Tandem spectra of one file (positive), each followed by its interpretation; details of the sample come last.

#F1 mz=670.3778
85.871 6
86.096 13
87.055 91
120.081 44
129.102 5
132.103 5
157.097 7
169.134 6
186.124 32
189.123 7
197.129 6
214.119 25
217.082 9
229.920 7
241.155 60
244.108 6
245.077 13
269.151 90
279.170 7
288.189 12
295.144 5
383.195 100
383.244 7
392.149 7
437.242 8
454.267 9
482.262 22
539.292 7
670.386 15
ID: Low-mass fragments fit 169.134 C9H17N2O+, 129.102 C6H13N2O+, 120.081 C8H10N+, 87.055 C3H7N2O+, 86.096 C5H12N+. Formula: undetermined. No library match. RT = 5.6 min

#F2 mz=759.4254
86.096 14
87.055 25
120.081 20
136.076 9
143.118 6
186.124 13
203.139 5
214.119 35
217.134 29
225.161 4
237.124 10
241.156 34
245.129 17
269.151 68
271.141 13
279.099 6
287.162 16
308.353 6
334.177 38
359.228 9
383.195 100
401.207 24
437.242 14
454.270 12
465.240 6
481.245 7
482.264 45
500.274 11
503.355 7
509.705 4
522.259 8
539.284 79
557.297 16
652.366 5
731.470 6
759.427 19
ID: Low-mass fragments fit 143.118 C7H15N2O+, 136.076 C8H10NO+, 120.081 C8H10N+, 87.055 C3H7N2O+, 86.096 C5H12N+. Formula: undetermined. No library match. RT = 5.4 min

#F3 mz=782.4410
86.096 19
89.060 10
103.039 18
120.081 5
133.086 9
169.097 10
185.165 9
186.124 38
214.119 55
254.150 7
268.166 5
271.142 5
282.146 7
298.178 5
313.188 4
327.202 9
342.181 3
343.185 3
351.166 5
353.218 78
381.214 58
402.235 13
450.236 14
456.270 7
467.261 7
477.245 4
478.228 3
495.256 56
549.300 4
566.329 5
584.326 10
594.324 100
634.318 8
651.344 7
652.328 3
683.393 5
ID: Low-mass fragments fit 169.097 C8H13N2O2+, 103.039 C4H7O3+, 89.060 C4H9O2+, 86.096 C5H12N+. Formula: undetermined. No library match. RT = 5.5 min

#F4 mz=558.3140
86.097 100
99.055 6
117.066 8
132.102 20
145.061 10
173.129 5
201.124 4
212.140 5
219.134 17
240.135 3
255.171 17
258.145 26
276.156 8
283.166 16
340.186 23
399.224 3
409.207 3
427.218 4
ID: Low-mass fragments fit 173.129 C8H17N2O2+, 145.061 C5H9N2O3+, 132.102 C6H14NO2+, 117.066 C4H9N2O2+, 99.055 C4H7N2O+, 86.097 C5H12N+. Tentative formulas, best first: C25H44N5O9+ 0.32. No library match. RT = 5.7 min

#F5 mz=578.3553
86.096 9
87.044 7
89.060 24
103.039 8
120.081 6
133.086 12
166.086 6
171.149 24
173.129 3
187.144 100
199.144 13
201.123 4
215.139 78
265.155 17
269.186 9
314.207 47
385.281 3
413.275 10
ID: Ion formula probably C29H48N5O7+. RT = 5.3 min.
Ranked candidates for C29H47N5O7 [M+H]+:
- CCC(C)C(N)C(=O)NC(C(=O)NC(C(=O)NC(C(=O)NC(Cc1ccccc1)C(=O)O)C(C)C)C(C)C)C(C)O (in silico) (0.08)
- CC(C)CC(N)C(=O)NC(C(=O)NC(C(=O)NC(Cc1ccccc1)C(=O)NC(C(=O)O)C(C)C)C(C)C)C(C)O (in silico) (0.03)
- other (0.89)
Peak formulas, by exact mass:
- 86.096 C5H12N+
- 87.044 C4H7O2+
- 103.039 C4H7O3+
- 120.081 C8H10N+
- 166.086 C9H12NO2+
- 171.149 C9H19N2O+
- 187.144 C9H19N2O2+
- 199.144 C10H19N2O2+
- 201.123 C9H17N2O3+
- 215.139 C10H19N2O3+
- 265.155 C14H21N2O3+
- 269.186 C14H25N2O3+
- 314.207 C15H28N3O4+
- 413.275 C20H37N4O5+ loss of C9H11NO2

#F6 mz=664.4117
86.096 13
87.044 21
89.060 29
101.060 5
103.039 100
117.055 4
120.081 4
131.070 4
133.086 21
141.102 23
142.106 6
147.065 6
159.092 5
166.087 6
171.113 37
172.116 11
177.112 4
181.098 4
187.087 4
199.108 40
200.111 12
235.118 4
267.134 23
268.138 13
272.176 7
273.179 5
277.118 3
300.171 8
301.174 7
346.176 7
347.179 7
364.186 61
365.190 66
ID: Likely formula C29H58O15 ([M+NH4]+, ion C29H62NO15+). Likely class: Carboxylic acids and derivatives. A better scan would help confirm this. RT = 5.6 min.
Peak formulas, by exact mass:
- 87.044 C4H7O2+
- 89.060 C4H9O2+
- 101.060 C5H9O2+
- 103.039 C4H7O3+
- 131.070 C6H11O3+
- 147.065 C6H11O4+
- 166.087 C9H12NO2+
- 235.118 C10H19O6+
- 347.179 C27H23+
- 365.190 C27H25O+

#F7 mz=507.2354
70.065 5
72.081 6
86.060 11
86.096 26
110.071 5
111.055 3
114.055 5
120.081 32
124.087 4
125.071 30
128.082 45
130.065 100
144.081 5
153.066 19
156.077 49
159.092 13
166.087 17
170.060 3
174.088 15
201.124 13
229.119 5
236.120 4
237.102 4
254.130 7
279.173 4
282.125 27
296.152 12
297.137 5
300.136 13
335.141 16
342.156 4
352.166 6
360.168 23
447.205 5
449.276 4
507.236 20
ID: Low-mass fragments fit 166.087 C9H12NO2+, 159.092 C10H11N2+, 156.077 C6H10N3O2+, 153.066 C7H9N2O2+, 144.081 C10H10N+, 130.065 C9H8N+, 128.082 C5H10N3O+, 125.071 C6H9N2O+, 120.081 C8H10N+, 110.071 C5H8N3+, 86.096 C5H12N+, 86.060 C4H8NO+, 72.081 C4H10N+, 70.065 C4H8N+. Formula: undetermined. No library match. RT = 5.5 min

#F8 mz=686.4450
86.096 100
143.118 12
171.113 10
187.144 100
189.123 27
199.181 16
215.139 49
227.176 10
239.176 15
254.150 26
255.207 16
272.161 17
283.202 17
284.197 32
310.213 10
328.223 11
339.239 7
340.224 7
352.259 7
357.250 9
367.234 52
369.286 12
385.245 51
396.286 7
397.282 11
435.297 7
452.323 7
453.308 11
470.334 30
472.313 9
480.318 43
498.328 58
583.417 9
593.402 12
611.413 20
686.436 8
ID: Ion formula probably C32H60N7O9+. RT = 5.7 min.
Peak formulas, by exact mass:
- 86.096 C5H12N+
- 143.118 C7H15N2O+
- 171.113 C8H15N2O2+
- 187.144 C9H19N2O2+
- 189.123 C8H17N2O3+
- 199.181 C11H23N2O+
- 215.139 C10H19N2O3+
- 227.176 C12H23N2O2+
- 239.176 C13H23N2O2+
- 254.150 C12H20N3O3+
- 255.207 C14H27N2O2+
- 283.202 C15H27N2O3+
- 284.197 C14H26N3O3+
- 310.213 C16H28N3O3+
- 328.223 C16H30N3O4+
- 352.259 C19H34N3O3+
- 357.250 C17H33N4O4+
- 369.286 C19H37N4O3+
- 385.245 C18H33N4O5+
- 396.286 C21H38N3O4+
- 397.282 C20H37N4O4+
- 453.308 C23H41N4O5+
- 472.313 C22H42N5O6+
- 498.328 C24H44N5O6+ loss of C8H16N2O3
- 583.417 C29H55N6O6+ loss of C3H5NO3
- 593.402 C30H53N6O6+ loss of C2H7NO3
- 611.413 C30H55N6O7+ loss of C2H5NO2

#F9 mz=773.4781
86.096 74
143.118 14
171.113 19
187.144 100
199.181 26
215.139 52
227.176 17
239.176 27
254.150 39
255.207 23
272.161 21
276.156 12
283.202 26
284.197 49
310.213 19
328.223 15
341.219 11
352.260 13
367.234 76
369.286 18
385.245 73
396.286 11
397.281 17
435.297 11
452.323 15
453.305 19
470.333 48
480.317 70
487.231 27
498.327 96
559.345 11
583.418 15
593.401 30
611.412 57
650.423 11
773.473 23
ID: Low-mass fragments fit 171.113 C8H15N2O2+, 143.118 C7H15N2O+, 86.096 C5H12N+. Formula: undetermined. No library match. RT = 5.6 min

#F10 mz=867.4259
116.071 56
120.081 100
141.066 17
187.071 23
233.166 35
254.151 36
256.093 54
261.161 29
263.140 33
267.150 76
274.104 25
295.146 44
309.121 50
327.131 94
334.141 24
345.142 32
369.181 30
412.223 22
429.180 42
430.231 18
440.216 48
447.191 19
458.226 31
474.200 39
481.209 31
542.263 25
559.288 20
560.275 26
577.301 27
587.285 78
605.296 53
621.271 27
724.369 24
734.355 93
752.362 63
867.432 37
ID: Low-mass fragments fit 141.066 C6H9N2O2+, 120.081 C8H10N+, 116.071 C5H10NO2+. Formula: undetermined. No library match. RT = 5.6 min

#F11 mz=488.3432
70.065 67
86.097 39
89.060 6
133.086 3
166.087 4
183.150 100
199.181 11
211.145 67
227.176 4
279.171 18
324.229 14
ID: Ion formula C22H50NO10+; adduct and structure open. A better scan would help confirm this. Much of the strong signal is not assigned to this ion. RT = 5.5 min

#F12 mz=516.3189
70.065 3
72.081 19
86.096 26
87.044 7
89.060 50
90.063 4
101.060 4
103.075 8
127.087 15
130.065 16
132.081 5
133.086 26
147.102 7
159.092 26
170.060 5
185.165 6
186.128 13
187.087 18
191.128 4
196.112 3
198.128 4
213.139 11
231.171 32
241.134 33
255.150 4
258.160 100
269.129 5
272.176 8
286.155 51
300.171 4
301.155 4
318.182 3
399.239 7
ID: Likely formula C27H41N5O5 ([M+H]+, ion C27H42N5O5+). RT = 5.4 min.
Peak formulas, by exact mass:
- 72.081 C4H10N+
- 86.096 C5H12N+
- 87.044 C4H7O2+
- 101.060 C5H9O2+
- 103.075 C5H11O2+
- 127.087 C6H11N2O+
- 130.065 C9H8N+
- 132.081 C9H10N+
- 147.102 C7H15O3+
- 159.092 C10H11N2+
- 170.060 C11H8NO+
- 185.165 C10H21N2O+
- 186.128 C13H16N+
- 187.087 C11H11N2O+
- 213.139 C14H17N2+
- 231.171 C11H23N2O3+
- 241.134 C15H17N2O+
- 255.150 C16H19N2O+
- 258.160 C15H20N3O+
- 269.129 C16H17N2O2+
- 272.176 C16H22N3O+
- 286.155 C16H20N3O2+
- 399.239 C22H31N4O3+ loss of C5H11NO2

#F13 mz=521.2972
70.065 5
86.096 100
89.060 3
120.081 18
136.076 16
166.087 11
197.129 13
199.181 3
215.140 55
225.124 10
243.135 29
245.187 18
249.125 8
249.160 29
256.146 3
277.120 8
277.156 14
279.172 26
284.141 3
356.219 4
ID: Likely formula C26H40N4O7 ([M+H]+, ion C26H41N4O7+). RT = 5.4 min.
Peak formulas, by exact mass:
- 70.065 C4H8N+
- 86.096 C5H12N+
- 120.081 C8H10N+
- 136.076 C8H10NO+
- 166.087 C9H12NO2+
- 197.129 C10H17N2O2+
- 215.140 C10H19N2O3+
- 225.124 C11H17N2O3+
- 243.135 C11H19N2O4+
- 245.187 C12H25N2O3+
- 249.160 C14H21N2O2+

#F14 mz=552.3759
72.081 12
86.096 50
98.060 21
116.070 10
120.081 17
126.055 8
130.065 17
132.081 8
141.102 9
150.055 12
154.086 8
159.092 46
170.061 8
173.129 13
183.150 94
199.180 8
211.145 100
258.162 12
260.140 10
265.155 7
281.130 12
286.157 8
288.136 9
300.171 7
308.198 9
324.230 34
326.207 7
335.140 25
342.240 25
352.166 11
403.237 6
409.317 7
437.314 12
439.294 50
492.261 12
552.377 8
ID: Ion formula probably C28H50N5O6+. RT = 5.3 min.
Ranked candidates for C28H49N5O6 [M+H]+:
- CCC(C)C(N)C(=O)N1CCCC1C(=O)NC(C(=O)N1CCCC1C(=O)NC(C(=O)O)C(C)CC)C(C)CC (in silico) (0.11)
- other (0.89)
Peak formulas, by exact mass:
- 72.081 C4H10N+
- 86.096 C5H12N+
- 98.060 C5H8NO+
- 116.070 C5H10NO2+
- 120.081 C8H10N+
- 126.055 C6H8NO2+
- 130.065 C9H8N+
- 132.081 C9H10N+
- 141.102 C7H13N2O+
- 150.055 C8H8NO2+
- 154.086 C8H12NO2+
- 159.092 C10H11N2+
- 170.061 C11H8NO+
- 173.129 C8H17N2O2+
- 183.150 C10H19N2O+
- 199.180 C11H23N2O+
- 211.145 C11H19N2O2+
- 258.162 C17H22O2+•
- 260.140 C14H18N3O2+
- 265.155 C14H21N2O3+
- 300.171 C17H22N3O2+
- 324.230 C19H32O4+•
- 326.207 C16H28N3O4+
- 342.240 C17H32N3O4+
- 409.317 C22H41N4O3+ loss of C6H9NO3
- 552.377 precursor

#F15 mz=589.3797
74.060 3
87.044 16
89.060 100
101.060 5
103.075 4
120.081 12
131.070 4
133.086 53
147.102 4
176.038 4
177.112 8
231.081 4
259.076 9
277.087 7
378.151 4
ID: Low-mass fragments fit 120.081 C8H10N+, 101.060 C5H9O2+, 89.060 C4H9O2+, 87.044 C4H7O2+. Tentative formulas, best first: C28H53N4O9+ 0.11. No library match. RT = 5.4 min

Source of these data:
Source: Burkholderia
MS platform: Orbitrap ID-X
This injection: genotype: empty vector control; extract: XAD resin; method: Orbitrap ID-X LC-MS/MS
Title: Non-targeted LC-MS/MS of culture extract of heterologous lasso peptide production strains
Keywords: Lasso Peptides, Heterologous Production, Natural Products
